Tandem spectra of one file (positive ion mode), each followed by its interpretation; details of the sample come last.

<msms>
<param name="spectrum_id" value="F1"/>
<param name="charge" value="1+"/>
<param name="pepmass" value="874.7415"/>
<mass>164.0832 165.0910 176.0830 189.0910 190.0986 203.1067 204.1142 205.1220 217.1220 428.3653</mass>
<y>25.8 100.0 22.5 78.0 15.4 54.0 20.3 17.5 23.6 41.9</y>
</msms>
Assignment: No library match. Formula: undetermined. RT = 0.8 min

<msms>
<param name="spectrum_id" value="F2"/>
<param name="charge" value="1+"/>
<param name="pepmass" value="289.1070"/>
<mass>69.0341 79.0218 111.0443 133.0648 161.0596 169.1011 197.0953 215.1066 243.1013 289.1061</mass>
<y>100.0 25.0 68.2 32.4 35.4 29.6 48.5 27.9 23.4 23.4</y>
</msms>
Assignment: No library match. Formula: undetermined. Low-mass fragments fit 169.1011 C13H13+, 111.0443 C6H7O2+, 69.0341 C4H5O+. RT = 1.1 min

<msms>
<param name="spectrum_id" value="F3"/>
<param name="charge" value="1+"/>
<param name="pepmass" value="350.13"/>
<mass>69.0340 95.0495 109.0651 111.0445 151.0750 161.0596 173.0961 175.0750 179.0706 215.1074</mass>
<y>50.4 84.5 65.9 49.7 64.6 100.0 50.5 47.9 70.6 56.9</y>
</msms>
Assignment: Ion formula probably C18H21O7+. The selected precursor is its M+1 isotope peak. Confidence 0.64. RT = 1.1 min

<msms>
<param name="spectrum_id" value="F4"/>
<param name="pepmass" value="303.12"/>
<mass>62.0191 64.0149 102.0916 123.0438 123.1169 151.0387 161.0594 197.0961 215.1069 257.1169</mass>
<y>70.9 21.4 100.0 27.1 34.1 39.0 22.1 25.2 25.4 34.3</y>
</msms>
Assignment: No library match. Formula: undetermined. Low-mass fragments fit 123.0438 C7H7O2+, 102.0916 C5H12NO+. RT = 1.1 min

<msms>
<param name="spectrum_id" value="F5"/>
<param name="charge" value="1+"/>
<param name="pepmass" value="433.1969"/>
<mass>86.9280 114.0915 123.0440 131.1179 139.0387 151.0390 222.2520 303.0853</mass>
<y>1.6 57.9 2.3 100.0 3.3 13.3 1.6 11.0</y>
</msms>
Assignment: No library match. Formula: undetermined. Low-mass fragments fit 131.1179 C6H15N2O+, 114.0915 C6H12NO+. RT = 1.2 min

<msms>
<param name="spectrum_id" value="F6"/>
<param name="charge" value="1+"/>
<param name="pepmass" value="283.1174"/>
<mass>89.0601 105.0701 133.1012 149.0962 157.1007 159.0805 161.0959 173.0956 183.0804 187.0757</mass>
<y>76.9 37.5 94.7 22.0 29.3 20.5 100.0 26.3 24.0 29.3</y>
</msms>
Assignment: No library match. Formula: undetermined. Low-mass fragments fit 149.0962 C10H13O+, 105.0701 C8H9+, 89.0601 C4H9O2+. RT = 1.3 min

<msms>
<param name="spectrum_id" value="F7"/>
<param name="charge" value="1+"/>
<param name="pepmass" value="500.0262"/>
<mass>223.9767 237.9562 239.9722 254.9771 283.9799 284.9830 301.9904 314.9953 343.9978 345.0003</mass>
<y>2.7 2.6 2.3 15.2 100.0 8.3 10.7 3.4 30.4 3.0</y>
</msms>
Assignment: Likely inorganic or metal-containing ion. Confidence 0.80. RT = 1.3 min

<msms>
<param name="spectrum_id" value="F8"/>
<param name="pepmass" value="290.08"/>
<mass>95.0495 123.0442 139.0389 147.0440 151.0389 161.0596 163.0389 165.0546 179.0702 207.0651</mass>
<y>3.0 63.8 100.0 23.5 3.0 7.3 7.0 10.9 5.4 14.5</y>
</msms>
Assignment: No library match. Formula: undetermined. Low-mass fragments fit 139.0389 C7H7O3+, 123.0442 C7H7O2+. RT = 1.3 min

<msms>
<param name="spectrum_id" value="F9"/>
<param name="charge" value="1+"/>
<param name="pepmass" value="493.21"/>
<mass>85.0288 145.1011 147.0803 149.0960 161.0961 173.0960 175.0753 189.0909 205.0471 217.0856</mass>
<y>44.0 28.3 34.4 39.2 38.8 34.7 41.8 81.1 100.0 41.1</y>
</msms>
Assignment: Likely formula C21H30O12 ([M+NH4]+, ion C21H34NO12+). The selected precursor is its M+1 isotope peak. Confidence 0.85. RT = 1.4 min

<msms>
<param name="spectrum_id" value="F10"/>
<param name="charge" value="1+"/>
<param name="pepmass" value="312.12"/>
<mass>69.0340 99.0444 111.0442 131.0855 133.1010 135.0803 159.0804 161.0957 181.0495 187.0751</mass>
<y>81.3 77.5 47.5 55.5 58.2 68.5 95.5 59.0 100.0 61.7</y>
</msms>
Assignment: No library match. Formula: undetermined. Low-mass fragments fit 135.0803 C9H11O+, 131.0855 C10H11+, 111.0442 C6H7O2+, 99.0444 C5H7O2+, 69.0340 C4H5O+. RT = 1.5 min

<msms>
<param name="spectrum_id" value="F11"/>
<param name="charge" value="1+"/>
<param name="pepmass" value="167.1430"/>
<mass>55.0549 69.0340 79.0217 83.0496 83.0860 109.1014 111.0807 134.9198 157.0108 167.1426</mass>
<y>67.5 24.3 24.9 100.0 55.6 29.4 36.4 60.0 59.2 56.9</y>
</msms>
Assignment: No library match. Formula: undetermined. Low-mass fragments fit 111.0807 C7H11O+, 109.1014 C8H13+, 83.0860 C6H11+, 83.0496 C5H7O+, 69.0340 C4H5O+. RT = 1.6 min

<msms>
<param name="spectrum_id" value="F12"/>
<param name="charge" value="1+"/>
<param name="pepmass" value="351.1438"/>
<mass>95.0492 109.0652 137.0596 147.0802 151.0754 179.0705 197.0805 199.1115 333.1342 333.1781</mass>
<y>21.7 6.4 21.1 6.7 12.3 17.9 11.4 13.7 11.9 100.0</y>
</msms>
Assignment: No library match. Formula: undetermined. Low-mass fragments fit 109.0652 C7H9O+, 95.0492 C6H7O+. RT = 1.6 min

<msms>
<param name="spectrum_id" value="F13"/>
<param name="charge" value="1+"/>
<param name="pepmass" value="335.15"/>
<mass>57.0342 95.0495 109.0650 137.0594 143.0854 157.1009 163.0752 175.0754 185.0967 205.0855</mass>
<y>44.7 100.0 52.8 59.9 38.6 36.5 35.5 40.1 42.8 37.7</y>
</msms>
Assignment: Likely calcium adduct ion: CaC15H28O4Na+. Confidence 0.52. RT = 1.7 min

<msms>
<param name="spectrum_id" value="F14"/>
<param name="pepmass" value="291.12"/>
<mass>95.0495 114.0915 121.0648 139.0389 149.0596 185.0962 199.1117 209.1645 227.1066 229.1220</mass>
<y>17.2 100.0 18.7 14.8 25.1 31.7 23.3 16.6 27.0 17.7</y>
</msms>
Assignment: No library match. Formula: undetermined. Low-mass fragments fit 139.0389 C7H7O3+, 121.0648 C8H9O+, 114.0915 C6H12NO+, 95.0495 C6H7O+. RT = 1.7 min

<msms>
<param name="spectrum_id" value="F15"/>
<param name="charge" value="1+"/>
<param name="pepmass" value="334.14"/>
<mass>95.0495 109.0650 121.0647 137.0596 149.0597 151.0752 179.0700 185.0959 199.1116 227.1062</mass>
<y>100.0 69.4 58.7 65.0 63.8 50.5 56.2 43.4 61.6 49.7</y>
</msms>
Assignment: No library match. Formula: undetermined. Low-mass fragments fit 121.0647 C8H9O+, 109.0650 C7H9O+, 95.0495 C6H7O+. RT = 1.7 min

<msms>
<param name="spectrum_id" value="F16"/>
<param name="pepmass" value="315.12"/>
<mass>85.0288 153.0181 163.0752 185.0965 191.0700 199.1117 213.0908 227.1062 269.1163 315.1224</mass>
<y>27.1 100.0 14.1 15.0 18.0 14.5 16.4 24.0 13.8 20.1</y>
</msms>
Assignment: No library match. Formula: undetermined. Low-mass fragments fit 85.0288 C4H5O2+. RT = 1.7 min

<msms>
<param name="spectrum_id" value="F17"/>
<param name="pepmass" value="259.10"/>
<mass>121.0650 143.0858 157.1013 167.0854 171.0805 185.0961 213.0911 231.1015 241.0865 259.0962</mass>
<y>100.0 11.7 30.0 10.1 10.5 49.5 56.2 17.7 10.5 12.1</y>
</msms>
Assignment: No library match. Formula: undetermined. Low-mass fragments fit 157.1013 C12H13+, 143.0858 C11H11+, 121.0650 C8H9O+. RT = 1.7 min

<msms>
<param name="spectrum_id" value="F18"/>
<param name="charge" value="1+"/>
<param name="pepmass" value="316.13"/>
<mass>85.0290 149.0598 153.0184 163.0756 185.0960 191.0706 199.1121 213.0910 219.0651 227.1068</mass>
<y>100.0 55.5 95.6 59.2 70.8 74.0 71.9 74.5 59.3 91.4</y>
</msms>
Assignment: Likely calcium adduct ion: CaC12H24N2O5+. Confidence 0.57. RT = 1.7 min

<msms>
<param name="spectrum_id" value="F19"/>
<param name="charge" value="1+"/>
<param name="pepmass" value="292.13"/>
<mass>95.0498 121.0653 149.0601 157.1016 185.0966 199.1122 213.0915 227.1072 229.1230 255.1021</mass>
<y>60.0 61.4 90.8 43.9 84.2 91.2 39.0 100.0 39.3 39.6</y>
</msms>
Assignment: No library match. Formula: undetermined. Low-mass fragments fit 157.1016 C12H13+, 121.0653 C8H9O+, 95.0498 C6H7O+. RT = 1.7 min

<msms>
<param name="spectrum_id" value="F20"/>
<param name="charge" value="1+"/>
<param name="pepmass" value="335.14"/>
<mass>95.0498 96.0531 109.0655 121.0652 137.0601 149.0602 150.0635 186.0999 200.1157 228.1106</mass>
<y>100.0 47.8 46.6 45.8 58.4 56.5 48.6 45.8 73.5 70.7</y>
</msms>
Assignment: Ion formula probably C18H21O6+. The selected precursor is its M+2 isotope peak. RT = 1.7 min

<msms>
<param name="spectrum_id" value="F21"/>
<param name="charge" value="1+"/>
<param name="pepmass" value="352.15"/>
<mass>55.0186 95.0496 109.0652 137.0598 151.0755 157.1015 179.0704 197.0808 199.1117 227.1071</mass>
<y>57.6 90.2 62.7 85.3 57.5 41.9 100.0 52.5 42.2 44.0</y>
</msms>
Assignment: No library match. Formula: undetermined. Low-mass fragments fit 157.1015 C12H13+, 109.0652 C7H9O+, 95.0496 C6H7O+. RT = 1.8 min

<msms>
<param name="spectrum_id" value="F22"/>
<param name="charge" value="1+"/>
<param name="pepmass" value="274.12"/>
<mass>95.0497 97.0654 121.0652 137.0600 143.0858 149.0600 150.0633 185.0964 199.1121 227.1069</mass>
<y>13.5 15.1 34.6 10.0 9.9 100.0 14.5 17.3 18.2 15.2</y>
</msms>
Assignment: Likely calcium adduct ion: CaC10H22N2O4+. Confidence 0.50. RT = 1.8 min

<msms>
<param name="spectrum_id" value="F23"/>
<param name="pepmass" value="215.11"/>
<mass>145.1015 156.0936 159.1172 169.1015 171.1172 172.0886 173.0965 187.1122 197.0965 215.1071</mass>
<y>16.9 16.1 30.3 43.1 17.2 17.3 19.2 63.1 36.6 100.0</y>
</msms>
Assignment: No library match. Formula: undetermined. RT = 1.8 min

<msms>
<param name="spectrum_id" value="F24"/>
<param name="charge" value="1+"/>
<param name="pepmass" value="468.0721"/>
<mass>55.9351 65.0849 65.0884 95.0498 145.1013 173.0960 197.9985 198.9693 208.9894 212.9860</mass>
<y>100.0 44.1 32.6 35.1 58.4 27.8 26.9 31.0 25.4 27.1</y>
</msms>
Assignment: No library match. Formula: undetermined. Low-mass fragments fit 95.0498 C6H7O+. RT = 1.8 min

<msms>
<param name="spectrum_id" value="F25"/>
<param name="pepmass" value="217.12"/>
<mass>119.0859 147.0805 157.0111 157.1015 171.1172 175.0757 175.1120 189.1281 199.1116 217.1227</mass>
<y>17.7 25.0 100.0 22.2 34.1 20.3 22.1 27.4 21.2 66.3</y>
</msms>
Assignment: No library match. Formula: undetermined. Low-mass fragments fit 119.0859 C9H11+. RT = 1.8 min

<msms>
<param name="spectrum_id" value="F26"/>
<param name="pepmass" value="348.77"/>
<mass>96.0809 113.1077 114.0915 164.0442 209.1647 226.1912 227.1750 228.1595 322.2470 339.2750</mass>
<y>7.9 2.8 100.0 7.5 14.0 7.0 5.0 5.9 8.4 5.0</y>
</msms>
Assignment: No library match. Formula: undetermined. Low-mass fragments fit 114.0915 C6H12NO+, 96.0809 C6H10N+. RT = 1.9 min

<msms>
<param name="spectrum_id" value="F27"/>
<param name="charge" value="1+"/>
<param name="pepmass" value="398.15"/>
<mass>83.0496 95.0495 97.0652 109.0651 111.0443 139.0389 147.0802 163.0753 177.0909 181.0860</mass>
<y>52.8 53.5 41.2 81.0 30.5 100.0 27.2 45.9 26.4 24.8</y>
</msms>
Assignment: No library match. Formula: undetermined. Low-mass fragments fit 139.0389 C7H7O3+, 111.0443 C6H7O2+, 109.0651 C7H9O+, 97.0652 C6H9O+, 95.0495 C6H7O+, 83.0496 C5H7O+. RT = 1.9 min

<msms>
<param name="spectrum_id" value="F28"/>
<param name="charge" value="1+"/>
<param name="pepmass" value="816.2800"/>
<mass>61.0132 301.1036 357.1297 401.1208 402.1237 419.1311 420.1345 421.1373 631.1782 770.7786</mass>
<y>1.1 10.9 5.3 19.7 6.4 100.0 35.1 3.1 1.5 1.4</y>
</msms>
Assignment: Ion formula probably C38H48NaO18+. The selected precursor is its M+1 isotope peak. Confidence 0.66. RT = 1.9 min

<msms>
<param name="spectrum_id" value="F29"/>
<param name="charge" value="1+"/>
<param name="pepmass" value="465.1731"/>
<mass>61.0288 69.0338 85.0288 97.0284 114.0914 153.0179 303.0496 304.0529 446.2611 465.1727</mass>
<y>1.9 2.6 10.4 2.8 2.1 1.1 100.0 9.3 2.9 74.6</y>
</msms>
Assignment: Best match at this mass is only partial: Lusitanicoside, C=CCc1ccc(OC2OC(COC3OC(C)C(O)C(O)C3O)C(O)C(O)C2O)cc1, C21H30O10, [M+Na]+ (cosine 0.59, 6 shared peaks). Formula: undetermined. Low-mass fragments fit 85.0288 C4H5O2+. RT = 1.9 min

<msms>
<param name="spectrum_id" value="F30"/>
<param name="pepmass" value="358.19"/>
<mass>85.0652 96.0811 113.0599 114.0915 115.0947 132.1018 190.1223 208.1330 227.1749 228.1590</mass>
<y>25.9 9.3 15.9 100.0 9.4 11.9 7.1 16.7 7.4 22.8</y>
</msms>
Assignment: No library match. Formula: undetermined. Low-mass fragments fit 132.1018 C6H14NO2+, 114.0915 C6H12NO+, 113.0599 C6H9O2+, 96.0811 C6H10N+, 85.0652 C5H9O+. RT = 2.0 min

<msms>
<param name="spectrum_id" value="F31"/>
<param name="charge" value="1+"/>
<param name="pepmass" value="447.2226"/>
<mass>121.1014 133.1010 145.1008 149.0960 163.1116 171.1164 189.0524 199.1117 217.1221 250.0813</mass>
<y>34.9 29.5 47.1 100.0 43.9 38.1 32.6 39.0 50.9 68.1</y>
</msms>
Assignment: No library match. Formula: undetermined. Low-mass fragments fit 171.1164 C13H15+, 163.1116 C11H15O+, 149.0960 C10H13O+. RT = 2.0 min

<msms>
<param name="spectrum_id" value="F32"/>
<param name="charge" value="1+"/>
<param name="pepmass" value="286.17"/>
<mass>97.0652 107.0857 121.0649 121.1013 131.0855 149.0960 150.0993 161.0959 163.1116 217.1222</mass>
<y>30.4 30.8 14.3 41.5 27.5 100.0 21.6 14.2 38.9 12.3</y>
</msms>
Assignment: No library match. Formula: undetermined. Low-mass fragments fit 121.0649 C8H9O+, 107.0857 C8H11+, 97.0652 C6H9O+. RT = 2.0 min

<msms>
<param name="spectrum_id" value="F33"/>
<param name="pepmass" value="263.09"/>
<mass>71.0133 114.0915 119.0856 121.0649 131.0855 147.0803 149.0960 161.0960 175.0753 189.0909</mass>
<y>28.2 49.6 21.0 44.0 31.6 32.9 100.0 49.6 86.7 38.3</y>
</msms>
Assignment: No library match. Formula: undetermined. Low-mass fragments fit 149.0960 C10H13O+, 131.0855 C10H11+, 121.0649 C8H9O+, 119.0856 C9H11+, 114.0915 C6H12NO+, 71.0133 C3H3O2+. RT = 2.0 min

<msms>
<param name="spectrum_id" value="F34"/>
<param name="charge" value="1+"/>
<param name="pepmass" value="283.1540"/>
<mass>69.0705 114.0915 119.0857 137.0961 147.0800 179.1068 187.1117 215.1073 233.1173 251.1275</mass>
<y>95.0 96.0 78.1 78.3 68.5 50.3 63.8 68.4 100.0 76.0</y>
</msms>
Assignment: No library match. Formula: undetermined. Low-mass fragments fit 137.0961 C9H13O+, 119.0857 C9H11+, 114.0915 C6H12NO+, 69.0705 C5H9+. RT = 2.0 min

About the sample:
Organism: Euphorbiaceae
Mass spectrometer: Q-Exactive Plus
Preparation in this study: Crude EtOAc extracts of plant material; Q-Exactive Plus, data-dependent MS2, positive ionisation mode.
Setting: New Caledonia
Material: plant crude extract
Extract: ethyl acetate
Method: Q-Exactive Plus, ddMS2, positive mode
Dataset: New Caledonian Euphorbiaceae part1
Accession: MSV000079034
